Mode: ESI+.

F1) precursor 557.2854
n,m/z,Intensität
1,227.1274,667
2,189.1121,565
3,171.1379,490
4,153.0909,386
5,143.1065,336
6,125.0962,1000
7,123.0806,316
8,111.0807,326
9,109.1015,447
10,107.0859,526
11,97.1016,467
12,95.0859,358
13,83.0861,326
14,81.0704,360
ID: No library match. Candidate ion formulas, none certain: C30H41N2O8+ (score 0.41, explains 91%). By mass alone: 171.1379 C10H19O2+, 143.1065 C8H15O2+, 111.0807 C7H11O+, 109.1015 C8H13+, 107.0859 C8H11+, 97.1016 C7H13+, 95.0859 C7H11+, 83.0861 C6H11+, 81.0704 C6H9+. Elutes at 4.6 min.

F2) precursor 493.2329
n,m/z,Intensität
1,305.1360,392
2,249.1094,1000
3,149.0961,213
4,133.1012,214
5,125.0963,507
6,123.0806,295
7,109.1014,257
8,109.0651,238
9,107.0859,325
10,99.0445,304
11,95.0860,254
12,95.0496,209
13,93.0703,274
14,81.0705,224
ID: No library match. No confident formula. By mass alone: 109.1014 C8H13+, 109.0651 C7H9O+, 107.0859 C8H11+, 99.0445 C5H7O2+, 95.0860 C7H11+, 95.0496 C6H7O+, 93.0703 C7H9+, 81.0705 C6H9+. Elutes at 4.4 min.

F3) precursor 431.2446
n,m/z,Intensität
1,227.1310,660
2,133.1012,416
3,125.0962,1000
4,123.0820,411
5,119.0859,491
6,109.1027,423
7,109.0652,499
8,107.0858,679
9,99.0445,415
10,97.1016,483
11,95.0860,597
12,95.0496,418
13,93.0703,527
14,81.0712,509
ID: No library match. No confident formula. By mass alone: 119.0859 C9H11+, 109.0652 C7H9O+, 107.0858 C8H11+, 99.0445 C5H7O2+, 97.1016 C7H13+, 95.0860 C7H11+, 95.0496 C6H7O+, 93.0703 C7H9+. Elutes at 4.6 min.

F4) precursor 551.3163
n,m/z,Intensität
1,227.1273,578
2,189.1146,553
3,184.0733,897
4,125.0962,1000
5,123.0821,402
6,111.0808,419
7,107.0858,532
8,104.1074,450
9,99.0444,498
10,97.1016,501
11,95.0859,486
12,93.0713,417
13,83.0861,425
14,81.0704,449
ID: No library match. No confident formula. By mass alone: 111.0808 C7H11O+, 107.0858 C8H11+, 104.1074 C5H14NO+, 99.0444 C5H7O2+, 97.1016 C7H13+, 95.0859 C7H11+, 83.0861 C6H11+, 81.0704 C6H9+. Commonly read as 104.1074 (choline), though other structures fit. Elutes at 4.6 min.

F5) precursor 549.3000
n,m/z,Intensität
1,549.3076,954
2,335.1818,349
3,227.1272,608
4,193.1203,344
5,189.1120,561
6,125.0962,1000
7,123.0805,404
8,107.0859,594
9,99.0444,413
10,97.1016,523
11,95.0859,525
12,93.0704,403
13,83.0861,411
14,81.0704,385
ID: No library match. No confident formula. By mass alone: 107.0859 C8H11+, 99.0444 C5H7O2+, 97.1016 C7H13+, 95.0859 C7H11+, 93.0704 C7H9+, 83.0861 C6H11+, 81.0704 C6H9+. Elutes at 4.6 min.

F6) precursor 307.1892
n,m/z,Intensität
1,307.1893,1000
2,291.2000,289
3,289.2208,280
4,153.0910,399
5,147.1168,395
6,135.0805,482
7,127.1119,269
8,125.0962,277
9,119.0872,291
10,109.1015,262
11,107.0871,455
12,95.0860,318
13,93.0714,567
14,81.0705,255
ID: Tentative composition C16H28NaO4+. Another ion of the same compound would help confirm this. Elutes at 4.6 min.
Peaks: 307.1893: C16H28NaO4+ precursor; 153.0910: C9H13O2+; 147.1168: C11H15+; 127.1119: C8H15O+; 109.1015: C8H13+; 95.0860: C7H11+; 81.0705: C6H9+

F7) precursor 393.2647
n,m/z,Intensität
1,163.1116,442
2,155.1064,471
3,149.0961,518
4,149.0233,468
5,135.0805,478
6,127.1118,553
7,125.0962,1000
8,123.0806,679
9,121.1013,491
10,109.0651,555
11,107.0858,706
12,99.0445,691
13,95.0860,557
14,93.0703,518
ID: Tentative composition C23H37O5+. A better scan would help confirm this. Elutes at 3.9 min.
Peaks: 163.1116: C11H15O+; 155.1064: C9H15O2+; 149.0233: C8H5O3+; 127.1118: C8H15O+; 109.0651: C7H9O+; 107.0858: C8H11+; 99.0445: C5H7O2+; 95.0860: C7H11+; 93.0703: C7H9+

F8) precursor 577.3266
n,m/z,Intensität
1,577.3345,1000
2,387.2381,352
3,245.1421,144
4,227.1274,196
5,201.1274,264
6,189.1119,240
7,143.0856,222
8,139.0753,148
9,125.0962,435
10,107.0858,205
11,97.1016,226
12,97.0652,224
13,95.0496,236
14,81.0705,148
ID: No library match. No confident formula. By mass alone: 143.0856 C11H11+, 107.0858 C8H11+, 97.1016 C7H13+, 97.0652 C6H9O+, 95.0496 C6H7O+, 81.0705 C6H9+. Elutes at 4.2 min.

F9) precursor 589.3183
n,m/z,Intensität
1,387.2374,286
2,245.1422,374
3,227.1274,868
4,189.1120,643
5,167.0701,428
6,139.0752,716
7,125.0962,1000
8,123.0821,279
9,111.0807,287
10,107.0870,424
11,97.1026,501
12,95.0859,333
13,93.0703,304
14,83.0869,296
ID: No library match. No confident formula. By mass alone: 111.0807 C7H11O+, 95.0859 C7H11+, 93.0703 C7H9+. Elutes at 4.4 min.

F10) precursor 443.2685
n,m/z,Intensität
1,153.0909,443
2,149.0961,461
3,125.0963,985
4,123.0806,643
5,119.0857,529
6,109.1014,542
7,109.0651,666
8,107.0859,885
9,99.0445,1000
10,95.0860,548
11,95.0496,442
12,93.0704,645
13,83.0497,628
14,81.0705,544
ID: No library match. Candidate ion formulas, none certain: C29H35N2O2+ (score 0.46, explains 100%). By mass alone: 119.0857 C9H11+, 109.1014 C8H13+, 109.0651 C7H9O+, 107.0859 C8H11+, 99.0445 C5H7O2+, 95.0860 C7H11+, 95.0496 C6H7O+, 93.0704 C7H9+, 83.0497 C5H7O+, 81.0705 C6H9+. Elutes at 4.0 min.

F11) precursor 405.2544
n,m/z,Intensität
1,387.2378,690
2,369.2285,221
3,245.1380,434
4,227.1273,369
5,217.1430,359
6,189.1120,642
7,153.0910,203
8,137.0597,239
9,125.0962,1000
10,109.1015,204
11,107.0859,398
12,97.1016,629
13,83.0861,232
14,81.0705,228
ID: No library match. No confident formula. By mass alone: 109.1015 C8H13+, 107.0859 C8H11+, 97.1016 C7H13+, 83.0861 C6H11+, 81.0705 C6H9+. Elutes at 3.9 min.

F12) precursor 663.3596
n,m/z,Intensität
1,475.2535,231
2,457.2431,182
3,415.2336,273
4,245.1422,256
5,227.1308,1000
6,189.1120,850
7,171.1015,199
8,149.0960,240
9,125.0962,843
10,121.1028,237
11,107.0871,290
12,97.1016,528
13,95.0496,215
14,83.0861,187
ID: Likely formula C32H54O14 ([M+H]+, ion C32H55O14+). Elutes at 4.5 min.
Peaks: 475.2535: C23H39O10+; 457.2431: C23H37O9+; 415.2336: C21H35O8+; 189.1120: C9H17O4+; 171.1015: C9H15O3+; 97.1016: C7H13+; 95.0496: C6H7O+; 83.0861: C6H11+

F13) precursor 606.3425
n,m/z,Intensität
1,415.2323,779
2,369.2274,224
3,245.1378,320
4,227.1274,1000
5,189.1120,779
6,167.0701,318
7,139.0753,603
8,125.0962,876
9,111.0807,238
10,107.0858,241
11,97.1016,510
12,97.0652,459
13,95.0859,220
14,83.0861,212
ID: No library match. No confident formula. By mass alone: 111.0807 C7H11O+, 107.0858 C8H11+, 97.1016 C7H13+, 97.0652 C6H9O+, 95.0859 C7H11+, 83.0861 C6H11+. Elutes at 4.4 min.

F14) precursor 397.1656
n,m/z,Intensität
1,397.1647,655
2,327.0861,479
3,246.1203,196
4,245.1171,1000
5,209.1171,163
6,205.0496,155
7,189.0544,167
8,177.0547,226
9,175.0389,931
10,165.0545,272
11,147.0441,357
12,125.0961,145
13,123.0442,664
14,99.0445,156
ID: Tentative composition C23H25O6+. Elutes at 3.9 min.
Peaks: 397.1647: C23H25O6+ precursor; 327.0861: C18H15O6+ (C5H10 lost); 245.1171: C15H17O3+; 209.1171: C12H17O3+; 205.0496: C11H9O4+; 189.0544: C11H9O3+; 177.0547: C10H9O3+; 175.0389: C10H7O3+; 165.0545: C9H9O3+; 147.0441: C9H7O2+; 123.0442: C7H7O2+; 99.0445: C5H7O2+

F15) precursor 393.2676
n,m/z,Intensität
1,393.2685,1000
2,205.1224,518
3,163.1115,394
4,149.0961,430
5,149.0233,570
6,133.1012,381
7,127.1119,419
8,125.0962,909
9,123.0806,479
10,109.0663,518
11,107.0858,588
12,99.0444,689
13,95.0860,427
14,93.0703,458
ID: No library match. Candidate ion formulas, none certain: C20H41O5S+ (score 0.08, explains 86%). By mass alone: 163.1115 C11H15O+, 127.1119 C8H15O+, 107.0858 C8H11+, 99.0444 C5H7O2+, 95.0860 C7H11+, 93.0703 C7H9+. Elutes at 4.5 min.

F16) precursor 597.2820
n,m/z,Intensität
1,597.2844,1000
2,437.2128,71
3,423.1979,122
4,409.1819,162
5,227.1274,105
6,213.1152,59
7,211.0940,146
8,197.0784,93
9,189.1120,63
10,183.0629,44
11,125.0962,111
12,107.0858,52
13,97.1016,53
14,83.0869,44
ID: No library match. No confident formula. By mass alone: 107.0858 C8H11+, 97.1016 C7H13+. Elutes at 4.6 min.

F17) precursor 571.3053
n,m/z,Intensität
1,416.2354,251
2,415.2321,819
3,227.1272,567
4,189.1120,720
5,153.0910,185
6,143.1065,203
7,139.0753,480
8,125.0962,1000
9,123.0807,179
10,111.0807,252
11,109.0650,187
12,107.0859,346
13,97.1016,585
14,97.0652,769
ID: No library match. No confident formula. By mass alone: 143.1065 C8H15O2+, 111.0807 C7H11O+, 109.0650 C7H9O+, 107.0859 C8H11+, 97.1016 C7H13+, 97.0652 C6H9O+. Elutes at 4.4 min.

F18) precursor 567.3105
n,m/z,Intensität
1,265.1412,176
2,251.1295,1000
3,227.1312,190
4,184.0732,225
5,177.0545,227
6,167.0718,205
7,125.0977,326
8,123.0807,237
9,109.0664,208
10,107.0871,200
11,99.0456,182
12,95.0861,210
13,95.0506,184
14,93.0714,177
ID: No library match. No confident formula. By mass alone: 95.0861 C7H11+. Elutes at 4.3 min.

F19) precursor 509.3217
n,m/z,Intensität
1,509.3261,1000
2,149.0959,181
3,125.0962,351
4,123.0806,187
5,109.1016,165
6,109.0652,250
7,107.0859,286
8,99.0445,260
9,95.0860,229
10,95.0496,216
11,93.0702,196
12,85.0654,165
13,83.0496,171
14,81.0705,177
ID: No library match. No confident formula. By mass alone: 109.1016 C8H13+, 109.0652 C7H9O+, 107.0859 C8H11+, 99.0445 C5H7O2+, 95.0860 C7H11+, 95.0496 C6H7O+, 93.0702 C7H9+, 85.0654 C5H9O+, 83.0496 C5H7O+, 81.0705 C6H9+. Elutes at 4.2 min.

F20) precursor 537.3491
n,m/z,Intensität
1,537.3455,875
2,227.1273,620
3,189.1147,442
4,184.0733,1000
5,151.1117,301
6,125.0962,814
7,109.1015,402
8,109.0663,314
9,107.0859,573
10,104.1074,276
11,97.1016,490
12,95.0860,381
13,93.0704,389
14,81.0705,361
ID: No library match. No confident formula. By mass alone: 151.1117 C10H15O+, 109.1015 C8H13+, 107.0859 C8H11+, 104.1074 C5H14NO+, 97.1016 C7H13+, 95.0860 C7H11+, 93.0704 C7H9+, 81.0705 C6H9+. Commonly read as 104.1074 (choline), though other structures fit. Elutes at 4.5 min.

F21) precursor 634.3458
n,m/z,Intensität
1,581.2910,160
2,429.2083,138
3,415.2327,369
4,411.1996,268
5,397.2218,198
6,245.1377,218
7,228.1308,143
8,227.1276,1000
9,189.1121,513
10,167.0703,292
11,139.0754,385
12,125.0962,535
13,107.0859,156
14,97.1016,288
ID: Tentative composition C30H52NO13+. Elutes at 4.5 min.
Peaks: 415.2327: C21H35O8+; 397.2218: C21H33O7+; 245.1377: C12H21O5+; 227.1276: C12H19O4+; 189.1121: C9H17O4+; 167.0703: C9H11O3+; 139.0754: C8H11O2+; 107.0859: C8H11+; 97.1016: C7H13+

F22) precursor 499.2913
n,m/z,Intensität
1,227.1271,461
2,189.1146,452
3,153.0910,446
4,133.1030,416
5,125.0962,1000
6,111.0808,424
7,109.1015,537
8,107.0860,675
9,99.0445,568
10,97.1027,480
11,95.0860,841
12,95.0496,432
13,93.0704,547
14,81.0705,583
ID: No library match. Candidate ion formulas, none certain: C27H39N4O5+ (score 0.12, explains 86%). By mass alone: 111.0808 C7H11O+, 109.1015 C8H13+, 107.0860 C8H11+, 99.0445 C5H7O2+, 95.0860 C7H11+, 95.0496 C6H7O+, 93.0704 C7H9+, 81.0705 C6H9+. Elutes at 4.6 min.

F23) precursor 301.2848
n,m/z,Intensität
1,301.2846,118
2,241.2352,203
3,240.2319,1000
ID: Likely lauramidopropyl dimethylamine oxide, CCCCCCCCCCCC(=O)NCCC[N+](C)(C)[O-] or a close isomer (C17H36N2O2, [M+H]+). Likely class: Fatty Acyls. Elutes at 4.4 min.
Possible structures for C17H36N2O2 [M+H]+ (probability): lauramidopropyl dimethylamine oxide, CCCCCCCCCCCC(=O)NCCC[N+](C)(C)[O-], p=76%; other, p=24%
Peaks: 301.2846: C17H37N2O2+ precursor; 240.2319: C15H30NO+ (C2H7NO lost)

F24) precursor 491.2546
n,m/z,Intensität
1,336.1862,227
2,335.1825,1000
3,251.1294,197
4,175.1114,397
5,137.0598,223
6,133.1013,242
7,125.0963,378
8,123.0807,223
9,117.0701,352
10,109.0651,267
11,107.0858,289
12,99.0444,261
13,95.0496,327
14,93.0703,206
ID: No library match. No confident formula. By mass alone: 117.0701 C9H9+, 109.0651 C7H9O+, 107.0858 C8H11+, 99.0444 C5H7O2+, 95.0496 C6H7O+, 93.0703 C7H9+. Elutes at 3.9 min.

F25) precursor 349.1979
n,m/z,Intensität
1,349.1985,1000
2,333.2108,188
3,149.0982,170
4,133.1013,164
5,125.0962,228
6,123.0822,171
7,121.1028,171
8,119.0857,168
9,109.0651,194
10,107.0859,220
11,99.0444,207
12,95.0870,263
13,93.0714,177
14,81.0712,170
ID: Likely formula C18H30O5 ([M+Na]+, ion C18H30NaO5+). A better scan would help confirm this. Elutes at 4.5 min.
Peaks: 349.1985: C18H30NaO5+ precursor; 119.0857: C9H11+; 109.0651: C7H9O+; 107.0859: C8H11+; 99.0444: C5H7O2+

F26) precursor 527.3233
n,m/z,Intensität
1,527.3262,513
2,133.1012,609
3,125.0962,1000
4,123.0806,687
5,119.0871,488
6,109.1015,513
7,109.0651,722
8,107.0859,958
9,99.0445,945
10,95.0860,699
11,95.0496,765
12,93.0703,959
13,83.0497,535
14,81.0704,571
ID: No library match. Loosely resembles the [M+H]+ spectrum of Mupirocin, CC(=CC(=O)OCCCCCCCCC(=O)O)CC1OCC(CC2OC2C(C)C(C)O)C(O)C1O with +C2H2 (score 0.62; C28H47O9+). No confident formula. By mass alone: 109.1015 C8H13+, 109.0651 C7H9O+, 107.0859 C8H11+, 99.0445 C5H7O2+, 95.0860 C7H11+, 95.0496 C6H7O+, 93.0703 C7H9+, 83.0497 C5H7O+, 81.0704 C6H9+. Elutes at 4.4 min.

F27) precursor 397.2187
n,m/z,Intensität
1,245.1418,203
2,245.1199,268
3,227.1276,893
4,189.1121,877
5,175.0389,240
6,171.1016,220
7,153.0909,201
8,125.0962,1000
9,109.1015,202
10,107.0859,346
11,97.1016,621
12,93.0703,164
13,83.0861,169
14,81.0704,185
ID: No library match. Candidate ion formulas, none certain: C19H34NaO7+ (score 0.10, explains 84%). By mass alone: 171.1016 C9H15O3+, 109.1015 C8H13+, 107.0859 C8H11+, 97.1016 C7H13+, 93.0703 C7H9+, 83.0861 C6H11+, 81.0704 C6H9+. Elutes at 4.0 min.

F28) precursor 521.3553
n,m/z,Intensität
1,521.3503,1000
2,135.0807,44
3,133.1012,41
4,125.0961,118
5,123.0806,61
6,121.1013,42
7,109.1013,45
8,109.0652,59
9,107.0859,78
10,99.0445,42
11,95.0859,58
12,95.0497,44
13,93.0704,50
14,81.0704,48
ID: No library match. No confident formula. By mass alone: 109.1013 C8H13+, 109.0652 C7H9O+, 107.0859 C8H11+, 99.0445 C5H7O2+, 95.0859 C7H11+, 95.0497 C6H7O+, 93.0704 C7H9+, 81.0704 C6H9+. Elutes at 4.1 min.

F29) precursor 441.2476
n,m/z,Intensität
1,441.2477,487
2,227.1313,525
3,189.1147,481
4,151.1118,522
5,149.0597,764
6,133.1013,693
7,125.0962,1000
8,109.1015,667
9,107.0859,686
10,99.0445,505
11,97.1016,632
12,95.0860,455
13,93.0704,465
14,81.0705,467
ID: Tentative composition C23H37O8+. Elutes at 4.5 min.
Peaks: 441.2477: C23H37O8+ precursor; 151.1118: C10H15O+; 149.0597: C9H9O2+; 109.1015: C8H13+; 107.0859: C8H11+; 99.0445: C5H7O2+; 97.1016: C7H13+; 95.0860: C7H11+; 93.0704: C7H9+; 81.0705: C6H9+

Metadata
Source given for the study: environmental samples
Mass spectrometer: Q-Exactive
Preparation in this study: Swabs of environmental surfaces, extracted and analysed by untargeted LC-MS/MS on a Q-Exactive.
Setting: human habitat
Material: environmental swab
Dataset: MS Human Habitat Group 2
Accession: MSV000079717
